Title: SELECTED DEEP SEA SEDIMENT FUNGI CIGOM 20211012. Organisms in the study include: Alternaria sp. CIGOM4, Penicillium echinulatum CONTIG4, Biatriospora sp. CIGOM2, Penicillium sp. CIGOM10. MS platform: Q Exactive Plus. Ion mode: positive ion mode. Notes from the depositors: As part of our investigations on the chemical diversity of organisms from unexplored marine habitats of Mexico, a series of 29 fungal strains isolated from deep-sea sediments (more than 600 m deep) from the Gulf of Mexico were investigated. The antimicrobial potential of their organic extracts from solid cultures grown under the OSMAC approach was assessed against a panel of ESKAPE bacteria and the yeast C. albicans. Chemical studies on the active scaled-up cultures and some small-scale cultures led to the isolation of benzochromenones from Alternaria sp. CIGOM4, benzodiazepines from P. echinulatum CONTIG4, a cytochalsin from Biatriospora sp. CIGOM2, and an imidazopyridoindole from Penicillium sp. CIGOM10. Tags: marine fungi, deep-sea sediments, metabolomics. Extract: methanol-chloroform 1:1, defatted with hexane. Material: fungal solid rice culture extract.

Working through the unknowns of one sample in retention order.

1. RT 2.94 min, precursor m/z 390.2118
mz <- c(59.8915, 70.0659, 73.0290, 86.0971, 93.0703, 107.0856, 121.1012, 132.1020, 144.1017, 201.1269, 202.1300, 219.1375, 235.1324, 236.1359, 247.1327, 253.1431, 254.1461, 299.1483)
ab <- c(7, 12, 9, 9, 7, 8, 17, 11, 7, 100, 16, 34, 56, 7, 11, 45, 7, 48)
Mass differences fit C3H9NO2 to 299.1483. Low-mass fragments fit 144.1017 C7H14NO2+, 132.1020 C6H14NO2+, 107.0856 C8H11+, 93.0703 C7H9+.

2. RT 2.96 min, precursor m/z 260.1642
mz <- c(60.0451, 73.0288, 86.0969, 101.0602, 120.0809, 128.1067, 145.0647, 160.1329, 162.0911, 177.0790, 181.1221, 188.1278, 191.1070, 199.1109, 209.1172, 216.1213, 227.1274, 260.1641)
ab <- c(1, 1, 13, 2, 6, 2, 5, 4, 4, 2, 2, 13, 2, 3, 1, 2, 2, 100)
Likely formula C16H21NO2 ([M+H]+, ion C16H22NO2+). (p = 0.73).
Fragment ions: 260.1641 C16H22NO2+ (precursor) | 191.1070 C12H15O2+ (loss of C4H7N) | 181.1221 C11H17O2+ (loss of C5H5N) | 177.0790 C10H11NO2+• | 162.0911 C10H12NO+ (loss of C6H10O) | 160.1329 C8H18NO2+ | 145.0647 C10H9O+ | 128.1067 C7H14NO+ | 120.0809 C8H10N+ | 101.0602 C5H9O2+ | 86.0969 C5H12N+ | 73.0288 C3H5O2+ | 60.0451 C2H6NO+

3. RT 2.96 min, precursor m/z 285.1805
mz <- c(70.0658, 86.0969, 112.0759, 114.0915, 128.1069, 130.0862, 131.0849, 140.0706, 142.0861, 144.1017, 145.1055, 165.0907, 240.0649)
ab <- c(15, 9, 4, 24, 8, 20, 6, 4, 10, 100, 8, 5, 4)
Likely formula C14H24N2O4 ([M+H]+, ion C14H25N2O4+). (p = 0.87).
Fragment ions: 165.0907 C10H13O2+ | 144.1017 C7H14NO2+ | 142.0861 C7H12NO2+ | 140.0706 C7H10NO2+ | 131.0849 C10H11+ | 130.0862 C6H12NO2+ | 128.1069 C7H14NO+ | 114.0915 C6H12NO+ | 112.0759 C6H10NO+ | 86.0969 C5H12N+ | 70.0658 C4H8N+
Structure candidates for C14H24N2O4 [M+H]+, most likely first: CCOC(=O)C1CCCN1C(=O)C(NC(C)=O)C(C)C, p=0.54 | something else, p=0.46

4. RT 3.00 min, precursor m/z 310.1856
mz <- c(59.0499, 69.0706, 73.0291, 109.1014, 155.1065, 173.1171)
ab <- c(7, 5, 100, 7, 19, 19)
Tentative composition C13H28NO7+. The call may need more than this one scan. (p = 0.77).
Fragment ions: 173.1171 C9H17O3+ | 155.1065 C9H15O2+ | 109.1014 C8H13+ | 73.0291 C3H5O2+ | 69.0706 C5H9+ | 59.0499 C3H7O+

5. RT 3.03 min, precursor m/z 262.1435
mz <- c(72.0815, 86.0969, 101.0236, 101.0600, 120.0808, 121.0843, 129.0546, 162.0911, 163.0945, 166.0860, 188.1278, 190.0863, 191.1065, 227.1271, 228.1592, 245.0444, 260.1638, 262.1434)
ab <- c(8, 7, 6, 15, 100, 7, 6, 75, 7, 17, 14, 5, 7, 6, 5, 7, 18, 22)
Ranked ion formulas (unconfirmed): C15H20NO3+ (score 0.83, explains 60%). If C15H20NO3+: fragments: 191.1065 C12H15O2+, 190.0863 C11H12NO2+, 166.0860 C9H12NO2+, 162.0911 C10H12NO+, 129.0546 C6H9O3+, 120.0808 C8H10N+, 101.0600 C5H9O2+, 101.0236 C4H5O3+, 86.0969 C5H12N+, 72.0815 C4H10N+. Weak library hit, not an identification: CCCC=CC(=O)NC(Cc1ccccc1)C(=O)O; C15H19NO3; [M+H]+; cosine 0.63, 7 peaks.

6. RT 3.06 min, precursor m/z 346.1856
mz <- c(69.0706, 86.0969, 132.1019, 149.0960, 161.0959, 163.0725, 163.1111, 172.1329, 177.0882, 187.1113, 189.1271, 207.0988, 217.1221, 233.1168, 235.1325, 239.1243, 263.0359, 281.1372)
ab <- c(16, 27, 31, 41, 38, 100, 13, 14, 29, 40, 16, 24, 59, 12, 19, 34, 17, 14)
Tentative composition C16H28NO7+. The call may need more than this one scan. (p = 0.66).
Fragment ions: 235.1325 C14H19O3+ | 233.1168 C14H17O3+ | 217.1221 C14H17O2+ | 189.1271 C13H17O+ | 187.1113 C13H15O+ | 172.1329 C9H18NO2+ | 163.1111 C11H15O+ | 161.0959 C11H13O+ | 149.0960 C10H13O+ | 69.0706 C5H9+

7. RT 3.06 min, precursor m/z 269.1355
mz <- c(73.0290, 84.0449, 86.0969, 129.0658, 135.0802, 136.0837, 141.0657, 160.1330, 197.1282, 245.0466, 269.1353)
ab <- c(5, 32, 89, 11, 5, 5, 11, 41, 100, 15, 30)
Low-mass fragments fit 160.1330 C8H18NO2+.

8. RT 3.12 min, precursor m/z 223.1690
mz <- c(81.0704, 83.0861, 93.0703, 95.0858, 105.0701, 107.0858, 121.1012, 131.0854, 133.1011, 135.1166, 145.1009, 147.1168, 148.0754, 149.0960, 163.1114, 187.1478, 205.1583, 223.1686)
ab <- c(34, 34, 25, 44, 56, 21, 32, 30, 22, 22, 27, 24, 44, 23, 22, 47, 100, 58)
Likely formula C14H22O2 ([M+H]+, ion C14H23O2+). (p = 0.76).
Fragment ions: 223.1686 C14H23O2+ (precursor) | 205.1583 C14H21O+ (loss of H2O) | 187.1478 C14H19+ (loss of 2 H2O) | 163.1114 C11H15O+ (loss of C3H8O) | 149.0960 C10H13O+ (loss of C4H10O) | 147.1168 C11H15+ (loss of C3H8O2) | 145.1009 C11H13+ (loss of C3H10O2) | 133.1011 C10H13+ (loss of C4H10O2) | 107.0858 C8H11+ | 105.0701 C8H9+ | 95.0858 C7H11+ | 93.0703 C7H9+ | 83.0861 C6H11+ | 81.0704 C6H9+
